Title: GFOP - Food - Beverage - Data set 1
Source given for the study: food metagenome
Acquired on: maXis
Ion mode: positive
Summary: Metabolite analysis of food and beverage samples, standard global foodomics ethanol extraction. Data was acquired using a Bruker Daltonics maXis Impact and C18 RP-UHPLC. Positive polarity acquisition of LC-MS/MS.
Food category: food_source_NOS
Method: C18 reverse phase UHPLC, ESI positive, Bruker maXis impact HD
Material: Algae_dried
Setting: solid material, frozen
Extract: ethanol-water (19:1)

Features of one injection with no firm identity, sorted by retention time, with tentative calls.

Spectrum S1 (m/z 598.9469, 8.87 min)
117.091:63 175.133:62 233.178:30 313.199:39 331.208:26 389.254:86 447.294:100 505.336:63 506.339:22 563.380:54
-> Low-mass fragments fit 117.091 C6H13O2+. No confident formula. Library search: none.

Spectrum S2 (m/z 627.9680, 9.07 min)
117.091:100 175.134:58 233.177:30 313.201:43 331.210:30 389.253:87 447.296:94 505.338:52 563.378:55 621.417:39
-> No confident formula. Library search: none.

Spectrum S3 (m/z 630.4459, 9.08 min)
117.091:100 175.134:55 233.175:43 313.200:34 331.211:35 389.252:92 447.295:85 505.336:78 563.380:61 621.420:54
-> No confident formula. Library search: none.

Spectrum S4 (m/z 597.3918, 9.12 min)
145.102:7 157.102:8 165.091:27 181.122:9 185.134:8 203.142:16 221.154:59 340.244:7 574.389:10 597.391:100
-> Low-mass fragments fit 157.102 C12H13+, 145.102 C11H13+. No confident formula. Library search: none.

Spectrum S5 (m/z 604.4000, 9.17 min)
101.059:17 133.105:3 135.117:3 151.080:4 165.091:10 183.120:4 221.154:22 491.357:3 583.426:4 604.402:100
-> Low-mass fragments fit 135.117 C10H15+. No confident formula. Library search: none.

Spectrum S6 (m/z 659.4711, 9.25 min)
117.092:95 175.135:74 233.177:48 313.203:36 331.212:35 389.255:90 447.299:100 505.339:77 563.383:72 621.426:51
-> No confident formula. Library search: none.

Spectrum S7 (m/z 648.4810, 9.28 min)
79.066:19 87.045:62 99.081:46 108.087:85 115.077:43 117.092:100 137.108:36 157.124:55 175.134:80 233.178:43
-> Low-mass fragments fit 137.108 C8H13N2+, 99.081 C6H11O+. No confident formula. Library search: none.

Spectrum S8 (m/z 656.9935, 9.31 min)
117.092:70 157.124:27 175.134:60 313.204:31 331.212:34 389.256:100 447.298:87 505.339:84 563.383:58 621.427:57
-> Low-mass fragments fit 117.092 C6H13O2+. No confident formula. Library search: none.

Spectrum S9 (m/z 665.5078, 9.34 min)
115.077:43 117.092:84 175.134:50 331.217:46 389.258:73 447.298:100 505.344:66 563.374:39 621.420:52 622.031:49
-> Low-mass fragments fit 117.092 C6H13O2+. No confident formula. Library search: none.

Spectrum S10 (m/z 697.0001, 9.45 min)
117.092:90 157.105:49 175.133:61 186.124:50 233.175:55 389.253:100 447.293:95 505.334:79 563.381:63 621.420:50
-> Low-mass fragments fit 117.092 C6H13O2+. No confident formula. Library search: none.

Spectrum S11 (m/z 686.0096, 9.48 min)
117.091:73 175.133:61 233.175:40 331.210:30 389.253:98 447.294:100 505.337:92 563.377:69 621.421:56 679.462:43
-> No confident formula. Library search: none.

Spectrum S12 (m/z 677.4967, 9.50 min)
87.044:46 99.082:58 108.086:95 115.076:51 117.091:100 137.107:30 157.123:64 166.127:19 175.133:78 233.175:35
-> Low-mass fragments fit 157.123 C9H17O2+, 137.107 C8H13N2+, 117.091 C6H13O2+, 115.076 C6H11O2+, 87.044 C4H7O2+. No confident formula. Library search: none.

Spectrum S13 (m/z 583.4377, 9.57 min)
133.101:16[C10H13+] 147.117:20[C11H15+] 213.164:18[C16H21+] 231.175:24[C16H23O+] 335.259:100[C21H35O3+] 336.263:25 337.273:16[C21H37O3+] 491.391:18[C34H51O2+ (loss of C3H8O3)] 565.427:14[C37H57O4+ (loss of H2O)] 583.438:70[precursor]
-> Tentative composition C37H59O5+.

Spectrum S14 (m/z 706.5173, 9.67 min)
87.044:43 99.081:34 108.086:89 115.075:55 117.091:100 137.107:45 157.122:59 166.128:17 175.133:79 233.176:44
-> Low-mass fragments fit 157.122 C9H17O2+, 137.107 C8H13N2+, 117.091 C6H13O2+, 99.081 C6H11O+, 87.044 C4H7O2+. No confident formula. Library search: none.

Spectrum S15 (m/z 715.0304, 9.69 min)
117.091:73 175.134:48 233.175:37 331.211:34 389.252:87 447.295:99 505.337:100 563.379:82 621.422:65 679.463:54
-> Low-mass fragments fit 117.091 C6H13O2+. No confident formula. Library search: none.

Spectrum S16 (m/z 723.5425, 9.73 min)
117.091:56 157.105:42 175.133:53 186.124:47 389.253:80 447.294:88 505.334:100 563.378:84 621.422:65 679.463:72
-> Low-mass fragments fit 117.091 C6H13O2+. No confident formula. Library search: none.

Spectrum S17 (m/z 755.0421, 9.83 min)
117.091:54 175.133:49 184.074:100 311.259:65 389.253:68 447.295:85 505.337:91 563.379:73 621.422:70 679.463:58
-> Low-mass fragments fit 117.091 C6H13O2+. No confident formula. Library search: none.

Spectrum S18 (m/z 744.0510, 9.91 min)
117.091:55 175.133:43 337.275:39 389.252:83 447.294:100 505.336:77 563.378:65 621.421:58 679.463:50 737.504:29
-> Low-mass fragments fit 117.091 C6H13O2+. No confident formula. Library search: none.

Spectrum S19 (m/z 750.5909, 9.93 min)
117.091:16[C6H13O2+] 389.252:27[C20H37O7+] 447.294:29[C23H43O8+] 474.380:18[C26H52NO6+] 505.335:25 563.378:22[C32H53NO7+•] 621.419:17 679.460:16 732.578:100[C44H78NO7+ (loss of H2O)] 733.582:51[C44H79NO7+•]
-> Tentative composition C44H80NO8+. This scan alone may not settle the call.

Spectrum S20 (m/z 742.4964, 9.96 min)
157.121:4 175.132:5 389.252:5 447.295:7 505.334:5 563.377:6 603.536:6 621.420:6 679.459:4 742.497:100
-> No confident formula. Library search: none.

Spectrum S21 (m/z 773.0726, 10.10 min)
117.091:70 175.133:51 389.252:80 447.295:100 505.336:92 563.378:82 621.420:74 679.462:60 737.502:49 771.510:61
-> Low-mass fragments fit 117.091 C6H13O2+. No confident formula. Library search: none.

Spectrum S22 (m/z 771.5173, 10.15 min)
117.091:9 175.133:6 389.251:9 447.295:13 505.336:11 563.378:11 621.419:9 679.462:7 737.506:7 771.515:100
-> Composition C42H76O10P+; not identified further. This scan alone may not settle the call.

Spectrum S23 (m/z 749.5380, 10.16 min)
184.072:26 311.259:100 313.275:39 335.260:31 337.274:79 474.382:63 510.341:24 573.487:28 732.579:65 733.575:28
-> No confident formula. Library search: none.

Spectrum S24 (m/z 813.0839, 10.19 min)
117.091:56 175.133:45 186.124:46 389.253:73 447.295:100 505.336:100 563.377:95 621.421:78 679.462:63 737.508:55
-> No confident formula. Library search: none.

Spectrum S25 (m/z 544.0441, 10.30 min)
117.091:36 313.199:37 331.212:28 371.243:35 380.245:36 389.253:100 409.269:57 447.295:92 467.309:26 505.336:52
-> Low-mass fragments fit 117.091 C6H13O2+. No confident formula. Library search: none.

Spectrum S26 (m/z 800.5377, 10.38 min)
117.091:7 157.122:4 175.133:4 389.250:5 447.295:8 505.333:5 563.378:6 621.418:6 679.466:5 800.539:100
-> Low-mass fragments fit 117.091 C6H13O2+. No confident formula. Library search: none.

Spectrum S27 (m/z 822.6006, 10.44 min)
87.044:28[C4H7O2+] 99.080:27[C6H11O+] 108.086:90 115.075:44[C6H11O2+] 117.091:97[C6H13O2+] 137.106:45 157.122:45[C9H17O2+] 166.128:22 175.133:100 233.175:51[C12H25O4+]
-> Probably PE 40:2, C45H86NO8P, as [M+Na]+. This ion alone may not settle the call.

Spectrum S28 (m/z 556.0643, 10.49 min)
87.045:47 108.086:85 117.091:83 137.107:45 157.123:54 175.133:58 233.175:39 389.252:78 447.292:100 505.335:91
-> Low-mass fragments fit 157.123 C9H17O2+, 137.107 C8H13N2+, 117.091 C6H13O2+, 87.045 C4H7O2+. No confident formula. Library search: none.

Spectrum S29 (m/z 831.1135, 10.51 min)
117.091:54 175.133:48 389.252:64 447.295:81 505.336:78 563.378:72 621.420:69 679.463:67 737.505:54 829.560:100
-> No confident formula. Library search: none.

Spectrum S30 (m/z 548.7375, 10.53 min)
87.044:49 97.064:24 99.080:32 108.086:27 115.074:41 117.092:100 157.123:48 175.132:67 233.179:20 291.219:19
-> Low-mass fragments fit 157.123 C9H17O2+, 117.092 C6H13O2+, 87.044 C4H7O2+. No confident formula. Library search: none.

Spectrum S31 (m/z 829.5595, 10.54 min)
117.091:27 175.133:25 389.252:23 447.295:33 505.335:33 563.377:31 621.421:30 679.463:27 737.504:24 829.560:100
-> No confident formula. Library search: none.

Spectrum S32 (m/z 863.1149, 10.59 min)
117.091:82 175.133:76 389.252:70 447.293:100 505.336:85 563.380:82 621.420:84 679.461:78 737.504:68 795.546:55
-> Low-mass fragments fit 117.091 C6H13O2+. No confident formula. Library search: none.

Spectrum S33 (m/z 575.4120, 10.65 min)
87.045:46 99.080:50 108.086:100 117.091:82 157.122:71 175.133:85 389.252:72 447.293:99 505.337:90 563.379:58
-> Low-mass fragments fit 157.122 C9H17O2+, 87.045 C4H7O2+. No confident formula. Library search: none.

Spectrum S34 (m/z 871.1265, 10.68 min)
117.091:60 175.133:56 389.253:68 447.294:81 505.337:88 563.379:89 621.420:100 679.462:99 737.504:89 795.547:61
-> Low-mass fragments fit 117.091 C6H13O2+. No confident formula. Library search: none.
